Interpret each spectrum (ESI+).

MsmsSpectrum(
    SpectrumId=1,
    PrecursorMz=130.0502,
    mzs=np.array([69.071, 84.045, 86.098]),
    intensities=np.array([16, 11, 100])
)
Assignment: Composition C5H8NO3+; not identified further. Much of the strong signal is not assigned to this ion. Observed at 21 s.

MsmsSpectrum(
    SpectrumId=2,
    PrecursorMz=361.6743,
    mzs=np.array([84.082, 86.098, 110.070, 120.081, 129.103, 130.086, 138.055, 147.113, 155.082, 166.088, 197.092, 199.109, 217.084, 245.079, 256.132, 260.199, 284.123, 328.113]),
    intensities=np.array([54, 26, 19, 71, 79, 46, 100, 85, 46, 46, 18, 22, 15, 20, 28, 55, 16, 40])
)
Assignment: Fragments with one fitting formula: 147.113 C6H15N2O2+, 129.103 C6H13N2O+, 120.081 C8H10N+, 84.082 C5H10N+. No formula scored well. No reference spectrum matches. Observed at 34 s.

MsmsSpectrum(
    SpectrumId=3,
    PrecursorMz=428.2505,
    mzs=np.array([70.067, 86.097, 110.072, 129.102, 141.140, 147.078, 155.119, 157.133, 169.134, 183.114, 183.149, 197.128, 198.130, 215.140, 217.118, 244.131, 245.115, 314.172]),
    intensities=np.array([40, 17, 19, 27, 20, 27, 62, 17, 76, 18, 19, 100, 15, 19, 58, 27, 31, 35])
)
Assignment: C19H34N5O6+; most likely C19H33N5O6 as [M+H]+. No structure assigned. A better scan would help confirm this. Observed at 135 s.
Assigned peaks: 314.172 C14H24N3O5+; 215.140 C10H19N2O3+; 197.128 C8H15N5O+•; 183.149 C10H19N2O+; 183.114 C9H15N2O2+; 169.134 C9H17N2O+; 155.119 C8H15N2O+; 147.078 C5H11N2O3+; 110.072 C5H8N3+; 86.097 C5H12N+
Ranked candidates for C19H33N5O6 [M+H]+: CCC(C)C(NC(=O)C(C)N)C(=O)N1CCCC1C(=O)NC(CCC(N)=O)C(=O)O (in silico) 0.07; CC(C)CC(NC(=O)C(C)N)C(=O)N1CCCC1C(=O)NC(CCC(N)=O)C(=O)O (in silico) 0.05; not listed 0.88

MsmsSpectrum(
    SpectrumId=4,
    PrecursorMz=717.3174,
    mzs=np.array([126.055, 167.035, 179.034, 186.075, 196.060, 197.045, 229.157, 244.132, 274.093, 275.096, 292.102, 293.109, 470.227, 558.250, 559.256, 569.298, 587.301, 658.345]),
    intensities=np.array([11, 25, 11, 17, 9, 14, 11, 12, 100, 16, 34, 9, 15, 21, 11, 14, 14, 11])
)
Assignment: Fragments with one fitting formula: 126.055 C6H8NO2+. No formula scored well. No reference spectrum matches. Observed at 141 s.

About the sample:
Sample origin: Escherichia coli
Mass spectrometer: impact HD
Study design: An Akkermansia muciniphila biosynthetic gene cluster cloned in a vector (pCap05) was expressed in E. coli BL21. Extracts of BL21 cultures carrying the vector are compared with other cultures, the native Akkermansia, and media blanks to find the cluster's products.
Extract: methanol-water (4:1)
Dataset: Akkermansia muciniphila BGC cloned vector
